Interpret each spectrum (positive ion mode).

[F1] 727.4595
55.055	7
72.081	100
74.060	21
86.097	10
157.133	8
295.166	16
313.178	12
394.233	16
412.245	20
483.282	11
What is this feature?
Fragments with one fitting formula: 157.133 C8H17N2O+, 86.097 C5H12N+, 74.060 C3H8NO+, 72.081 C4H10N+. It comes off at 9.9 min.

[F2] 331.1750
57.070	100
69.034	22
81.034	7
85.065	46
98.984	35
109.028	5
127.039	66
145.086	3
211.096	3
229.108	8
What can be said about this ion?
Best ion formula, uncertain: C16H27O7+. (p = 0.76). It comes off at 9.8 min.
Peak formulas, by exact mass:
  57.070 C4H9+
  69.034 C4H5O+
  81.034 C5H5O+
  85.065 C5H9O+
  109.028 C6H5O2+
  127.039 C6H7O3+
  229.108 C11H17O5+
Candidates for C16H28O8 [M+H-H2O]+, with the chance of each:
  7% CC(C)CC(=O)OCC1OC(O)C(O)C(OC(=O)CC(C)C)C1O
  4% CC(C)CC(=O)OCC1OC(OC(=O)CC(C)C)C(O)C(O)C1O
  89% other

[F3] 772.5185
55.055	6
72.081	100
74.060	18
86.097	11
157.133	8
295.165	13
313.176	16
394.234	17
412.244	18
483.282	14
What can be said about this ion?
Fragments with one fitting formula: 86.097 C5H12N+, 74.060 C3H8NO+, 72.081 C4H10N+, 55.055 C4H7+. It comes off at 9.9 min.

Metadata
Source: Paenibacillus peoriae
Mass spectrometer: Q Exactive
Run details: material: spent coffee grounds; method: C18 positive mode Q Exactive; time: 4 days; treatment: inoculated with Paenibacillus; extract: methanol-water 1:1
Data set: Paenibacillus in spent coffee grounds
Accession: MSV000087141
